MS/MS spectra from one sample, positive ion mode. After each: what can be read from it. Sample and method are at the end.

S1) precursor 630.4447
DOMINANT (> 33 %): m/z 59.0497 [C3H7O+] 131.0705 [C6H11O3+]
INTERMEDIATE (8–33 %): m/z 70.0655 86.0968 103.0755 [C5H11O2+] 117.0913 [C6H13O2+] 120.0808 129.1025
MINOR (≤ 8 %): m/z 72.0812 84.0810 249.7549 523.8491
What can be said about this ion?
Tentative composition C30H64NO12+. Confidence 0.57. Retention time: 5.3 min.

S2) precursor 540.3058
DOMINANT (> 33 %): m/z 86.0966 [C5H12N+] 146.9820 [C2H5NaO4P+] 481.2331 [C23H39NaO7P+]
INTERMEDIATE (8–33 %): m/z 81.0701 [C6H9+] 95.0857 [C7H11+] 104.1068 [C5H14NO+] 335.2586 [C21H35O3+] 540.3071 [C26H48NNaO7P+ precursor]
MINOR (≤ 8 %): m/z 67.0545 [C5H7+] 357.2396
What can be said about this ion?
Tentatively the lipid LPC 18:3 (C26H48NO7P, [M+Na]+). Confidence 0.64. Retention time: 5.6 min.

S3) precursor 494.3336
DOMINANT (> 33 %): m/z 110.0716 [C5H8N3+] 156.0769 [C6H10N3O2+]
INTERMEDIATE (8–33 %): m/z 494.3312 [C25H44N5O5+ precursor]
MINOR (≤ 8 %): m/z 53.9322 98.8993 122.9243 148.9776 378.2729 [C16H36N5O5+] 422.1489
What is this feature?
Likely formula C25H43N5O5 ([M+H]+, ion C25H44N5O5+). Confidence 0.72. Retention time: 5.3 min.
Structure candidates for C25H43N5O5 [M+H]+, most likely first: 6% CCCCCCCCCCCCCC(=O)NCC(=O)NC(C)C(=O)NC(Cc1cnc[nH]1)C(=O)O; 6% CC(C)CCCCCCCCCCC(=O)NC(CCC(N)=O)C(=O)NC(Cc1cnc[nH]1)C(=O)O (in silico); 3% CC(C)CCCCCCCCCCC(=O)NC(C)C(=O)NCC(=O)NC(Cc1cnc[nH]1)C(=O)O (in silico); 85% something else

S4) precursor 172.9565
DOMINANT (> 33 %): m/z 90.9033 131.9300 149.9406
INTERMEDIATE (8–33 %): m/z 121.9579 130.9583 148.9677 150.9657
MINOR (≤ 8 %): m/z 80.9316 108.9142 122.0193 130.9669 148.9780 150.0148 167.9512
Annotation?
Likely inorganic or metal-containing ion. Confidence 0.80. Retention time: 5.5 min.

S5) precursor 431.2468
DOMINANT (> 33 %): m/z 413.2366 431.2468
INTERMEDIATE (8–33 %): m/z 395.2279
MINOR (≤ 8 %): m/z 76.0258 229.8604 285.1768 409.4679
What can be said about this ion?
Losses from the precursor: H2O to 413.2366. Ranked ion formulas (unconfirmed): C23H35N4O2S+ 0.09. Retention time: 5.7 min.

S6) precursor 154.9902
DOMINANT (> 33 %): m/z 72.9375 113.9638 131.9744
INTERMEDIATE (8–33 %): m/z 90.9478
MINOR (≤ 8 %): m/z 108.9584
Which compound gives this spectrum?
Likely inorganic or metal-containing ion. Confidence 0.80. Retention time: 5.5 min.

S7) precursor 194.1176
DOMINANT (> 33 %): m/z 135.0442 [C8H7O2+] 194.1177 [C11H16NO2+ precursor]
INTERMEDIATE (8–33 %): m/z 58.0656 [C3H8N+] 188.9249
MINOR (≤ 8 %): m/z 107.0490 [C7H7O+] 170.9142
What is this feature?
Tentatively (4-carboxyphenyl)methyl-trimethylazanium, C[N+](C)(C)Cc1ccc(C(=O)O)cc1 (C11H16NO2, [M]+). Confidence 0.56. Retention time: 5.3 min.
Structure candidates for C11H16NO2 [M]+, most likely first: 56% (4-carboxyphenyl)methyl-trimethylazanium, C[N+](C)(C)Cc1ccc(C(=O)O)cc1; 6% (3-carboxyphenyl)methyl-trimethylazanium, C[N+](C)(C)Cc1cccc(C(=O)O)c1; 38% something else

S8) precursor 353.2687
DOMINANT (> 33 %): m/z 67.0547 [C5H7+] 81.0701 [C6H9+] 93.0701 [C7H9+] 95.0856 [C7H11+] 109.1013 [C8H13+] 241.1112 261.2216 [C18H29O+]
INTERMEDIATE (8–33 %): m/z 79.0545 [C6H7+] 105.0701 [C8H9+] 107.0857 [C8H11+] 119.0858 [C9H11+] 121.1012 [C9H13+] 123.1170 [C9H15+] 131.0858 [C10H11+] 133.1013 [C10H13+] 135.1173 [C10H15+] 137.1330 [C10H17+] 145.1010 [C11H13+] 147.1172 [C11H15+] 149.1327 [C11H17+] 159.1176 [C12H15+] 161.1329 [C12H17+] 163.1485 [C12H19+] 173.1326 [C13H17+] 243.2113 [C18H27+] 259.1213 335.2587 [C21H35O3+] 353.2691 [C21H37O4+ precursor]
MINOR (≤ 8 %): m/z 57.0704 [C4H9+] 69.0702 [C5H9+] 91.0544 [C7H7+] 117.0700 [C9H9+] 187.1484 [C14H19+] 261.2477 262.2227 279.2320 [C18H31O2+]
Annotation?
Tentatively the lipid MG 18:3 (C21H36O4, [M+H]+). Confidence 0.57. Retention time: 5.5 min.

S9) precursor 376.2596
DOMINANT (> 33 %): m/z 376.2600 [C21H34N3O3+ precursor]
INTERMEDIATE (8–33 %): m/z 57.0704 [C4H9+ (*C(C)(C)C)] 302.1860 [C17H24N3O2+]
MINOR (≤ 8 %): m/z 126.0554 [C6H8NO2+] 151.0750 [C9H11O2+] 209.1290 [C11H17N2O2+] 210.1124 [C11H16NO3+] 218.1293 [C12H16N3O+] 275.1768 [C16H23N2O2+ (*c1cc(NC(=O)C(C)(C)C)cc(NC(=O)C(C)(C)C)c1)] 292.2021 [C16H26N3O2+ (*Nc1cc(NC(=O)C(C)(C)C)cc(NC(=O)C(C)(C)C)c1)] 293.1847 303.1891 358.2484 [C21H32N3O2+]
What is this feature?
Likely CC(C)(C)C(=O)Nc1cc(NC(=O)C(C)(C)C)cc(NC(=O)C(C)(C)C)c1 (C21H33N3O3, [M+H]+). Class: Benzene and substituted derivatives. Confidence 0.76. Retention time: 5.3 min.
Structure candidates for C21H33N3O3 [M+H]+, most likely first: 76% CC(C)(C)C(=O)Nc1cc(NC(=O)C(C)(C)C)cc(NC(=O)C(C)(C)C)c1; 24% something else

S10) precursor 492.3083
DOMINANT (> 33 %): m/z 104.1071 [C5H14NO+] 184.0735 [C5H15NO4P+]
INTERMEDIATE (8–33 %): m/z 86.0966 [C5H12N+] 492.3070 [C24H47NO7P+ precursor]
MINOR (≤ 8 %): m/z 60.0812 [C3H10N+] 125.0001 [C2H6O4P+] 146.9820 474.2984 [C24H45NO6P+]
What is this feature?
Tentatively the lipid LPC 16:2 (C24H46NO7P, [M+H]+). Confidence 0.67. Retention time: 5.5 min.

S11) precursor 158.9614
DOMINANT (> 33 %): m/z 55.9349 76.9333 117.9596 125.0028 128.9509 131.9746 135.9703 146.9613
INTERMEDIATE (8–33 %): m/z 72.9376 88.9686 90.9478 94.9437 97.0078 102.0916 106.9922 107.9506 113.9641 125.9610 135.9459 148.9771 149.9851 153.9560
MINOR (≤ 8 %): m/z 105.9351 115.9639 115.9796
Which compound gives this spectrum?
Likely inorganic or metal-containing ion. Confidence 0.80. Retention time: 5.6 min.

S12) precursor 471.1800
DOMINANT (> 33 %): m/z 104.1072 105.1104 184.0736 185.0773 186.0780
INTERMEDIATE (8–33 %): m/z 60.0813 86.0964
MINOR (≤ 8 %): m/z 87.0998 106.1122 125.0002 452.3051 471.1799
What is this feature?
Low-mass fragments fit 104.1072 C5H14NO+, 86.0964 C5H12N+, 60.0813 C3H10N+. Possible markers: 104.1072 (choline). Retention time: 5.6 min.

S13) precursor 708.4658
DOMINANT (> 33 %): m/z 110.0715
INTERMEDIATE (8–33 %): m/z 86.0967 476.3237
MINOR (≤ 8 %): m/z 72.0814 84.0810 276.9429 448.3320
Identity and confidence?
Low-mass fragments fit 110.0715 C5H8N3+, 86.0967 C5H12N+, 84.0810 C5H10N+, 72.0814 C4H10N+. Possible markers: 110.0715 (histidine immonium), 86.0967 (leucine or isoleucine immonium). Retention time: 5.5 min.

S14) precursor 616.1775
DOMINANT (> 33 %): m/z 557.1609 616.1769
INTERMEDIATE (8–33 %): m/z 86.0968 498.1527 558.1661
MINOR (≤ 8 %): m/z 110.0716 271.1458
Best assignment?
Low-mass fragments fit 110.0716 C5H8N3+, 86.0968 C5H12N+. Possible markers: 86.0968 (leucine or isoleucine immonium). Retention time: 5.4 min.

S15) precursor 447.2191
DOMINANT (> 33 %): m/z 411.1981 [C26H24FN4+] 429.2094 [C26H26FN4O+]
INTERMEDIATE (8–33 %): m/z 407.1683 409.1850 447.2236 [C26H28FN4O2+ precursor]
MINOR (≤ 8 %): m/z 412.2025 430.2137
What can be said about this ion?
Tentative composition C26H28FN4O2+. A better scan would help confirm this. Confidence 0.78. Retention time: 5.7 min.

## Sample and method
Organism: Mus musculus
MS platform: Q Exactive
Material: jejunum
Extract: methanol-water (1:1)
Method: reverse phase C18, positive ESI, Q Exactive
Study: ABX 3D Mouse Plates 1-16
